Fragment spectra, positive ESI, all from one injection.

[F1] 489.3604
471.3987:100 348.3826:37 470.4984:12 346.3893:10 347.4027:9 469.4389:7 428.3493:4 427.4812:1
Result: Ion formula probably C30H49O5+. A better scan would help confirm this. Much of the strong signal is not assigned to this ion. RT 488 s.

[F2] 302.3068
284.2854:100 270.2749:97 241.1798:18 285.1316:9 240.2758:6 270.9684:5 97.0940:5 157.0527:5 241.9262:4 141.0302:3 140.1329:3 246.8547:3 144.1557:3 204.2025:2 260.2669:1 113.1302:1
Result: Ion formula probably C18H40NO2+. Much of the strong signal is not assigned to this ion. RT 511 s.

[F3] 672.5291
133.0868:100[C6H13O3+] 177.1135:27[C8H17O4+] 489.3600:13 97.1019:9[C7H13+] 131.0715:7[C6H11O3+] 117.0917:5[C6H13O2+] 555.3920:5 373.7184:5 446.1549:5 221.1407:4 395.0547:4 221.1240:4 124.1683:4 90.9606:4 144.1430:3
Result: [M+NH4]+ of C34H70O11; a weak lead is CCCCCCCCCCCCCCOCCOCCOCCOCCOCCOCCOCCOCCOCCOCCO or something close to it. Likely class: Organooxygen compounds. RT 511 s.
Possible structures for C34H70O11 [M+NH4]+ (probability): 0.47 CCCCCCCCCCCCCCOCCOCCOCCOCCOCCOCCOCCOCCOCCOCCO | 0.53 something else

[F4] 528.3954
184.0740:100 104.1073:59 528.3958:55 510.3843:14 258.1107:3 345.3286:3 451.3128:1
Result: Precursor loses H2O to 510.3843. By mass alone: 104.1073 C5H14NO+. Commonly read as 104.1073 (choline), though other structures fit. RT 481 s.

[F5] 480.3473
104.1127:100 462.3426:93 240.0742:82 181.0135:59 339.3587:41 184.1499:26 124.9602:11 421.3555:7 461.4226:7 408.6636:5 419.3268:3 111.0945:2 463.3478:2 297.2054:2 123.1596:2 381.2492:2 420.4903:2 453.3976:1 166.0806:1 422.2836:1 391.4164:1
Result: Ion formula probably C24H51NO6P+. A better scan would help confirm this. RT 497 s.

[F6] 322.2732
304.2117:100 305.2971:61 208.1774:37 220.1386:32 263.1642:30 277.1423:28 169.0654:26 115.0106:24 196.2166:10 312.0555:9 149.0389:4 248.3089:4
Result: Composition C18H37NNaO2+; not identified further. This ion alone may not settle the call. Much of the strong signal is not assigned to this ion. RT 512 s.

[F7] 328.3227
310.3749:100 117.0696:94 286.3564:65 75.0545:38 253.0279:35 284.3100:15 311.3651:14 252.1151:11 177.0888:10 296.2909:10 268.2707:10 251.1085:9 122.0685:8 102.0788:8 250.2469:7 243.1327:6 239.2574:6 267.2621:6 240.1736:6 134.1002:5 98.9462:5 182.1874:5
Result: Ion formula probably C20H42NO2+. Much of the strong signal is not assigned to this ion. RT 509 s.

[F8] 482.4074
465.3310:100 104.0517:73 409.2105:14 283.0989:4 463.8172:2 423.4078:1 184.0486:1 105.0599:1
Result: Ion formula probably C25H56NO7+. A better scan would help confirm this. Much of the strong signal is not assigned to this ion. RT 501 s.

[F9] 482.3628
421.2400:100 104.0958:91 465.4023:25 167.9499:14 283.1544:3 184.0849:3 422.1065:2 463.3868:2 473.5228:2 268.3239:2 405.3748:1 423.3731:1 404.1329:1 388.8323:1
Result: Composition C24H53NO6P+; not identified further. A better scan would help confirm this. Much of the strong signal is not assigned to this ion. RT 510 s.

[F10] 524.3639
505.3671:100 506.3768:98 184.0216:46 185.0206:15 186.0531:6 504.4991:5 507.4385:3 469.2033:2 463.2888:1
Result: Ion formula probably C26H53NO7P+. What was isolated is the M+2 isotope of that ion. RT 480 s.

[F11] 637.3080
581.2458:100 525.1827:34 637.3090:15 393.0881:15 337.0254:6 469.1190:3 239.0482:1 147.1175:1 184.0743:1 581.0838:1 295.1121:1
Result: Precursor loses C4H8 to 581.2458. Candidate ion formulas, none certain: C27H50NaO15+ (96% of fragment height); C28H46N4NaO11+ (96% of fragment height). RT 484 s.

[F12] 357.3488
296.2960:100[C19H38NO+] 115.0871:18[C5H11N2O+] 357.3514:11[C21H45N2O2+ (precursor)] 268.2647:7[C17H34NO+] 147.1135:7[C6H15N2O2+] 130.0868:6[C6H12NO2+] 296.2466:1
Result: C21H45N2O2+; most likely C21H44N2O2 as [M+H]+. No structure assigned. RT 481 s.
Possible structures for C21H44N2O2 [M+H]+ (probability): 0.15 3-(hexadecanoylamino)-N,N-dimethylpropan-1-amine oxide, CCCCCCCCCCCCCCCC(=O)NCCC[N+](C)(C)[O-] | 0.07 N-[3-(2-hydroxyethylamino)propyl]hexadecanamide, CCCCCCCCCCCCCCCC(=O)NCCCNCCO | 0.78 something else

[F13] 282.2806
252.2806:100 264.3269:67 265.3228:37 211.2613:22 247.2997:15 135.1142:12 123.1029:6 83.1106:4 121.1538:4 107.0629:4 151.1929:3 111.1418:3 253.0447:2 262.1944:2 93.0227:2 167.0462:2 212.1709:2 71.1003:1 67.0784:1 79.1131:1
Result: Composition C18H36NO+; not identified further. A better scan would help confirm this. Much of the strong signal is not assigned to this ion. RT 508 s.

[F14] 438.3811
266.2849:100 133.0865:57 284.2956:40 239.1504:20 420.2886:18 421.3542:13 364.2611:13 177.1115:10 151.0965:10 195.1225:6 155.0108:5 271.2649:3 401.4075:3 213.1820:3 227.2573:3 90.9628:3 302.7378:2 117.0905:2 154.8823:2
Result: Ion formula probably C23H52NO6+. A better scan would help confirm this. Much of the strong signal is not assigned to this ion. RT 506 s.

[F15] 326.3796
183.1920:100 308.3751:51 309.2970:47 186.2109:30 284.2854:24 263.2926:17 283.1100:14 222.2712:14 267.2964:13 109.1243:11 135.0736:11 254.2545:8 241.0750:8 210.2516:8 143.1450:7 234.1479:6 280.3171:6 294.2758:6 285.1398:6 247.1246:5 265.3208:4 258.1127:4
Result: Ion formula probably C22H48N+. Much of the strong signal is not assigned to this ion. RT 495 s.

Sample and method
Source: Homo sapiens
Mass spectrometer: LTQ Orbitrap Velos
This injection: time: 48 h; strain: HEK293T; material: cells; treatment: viral protein orf10 plasmid
Title: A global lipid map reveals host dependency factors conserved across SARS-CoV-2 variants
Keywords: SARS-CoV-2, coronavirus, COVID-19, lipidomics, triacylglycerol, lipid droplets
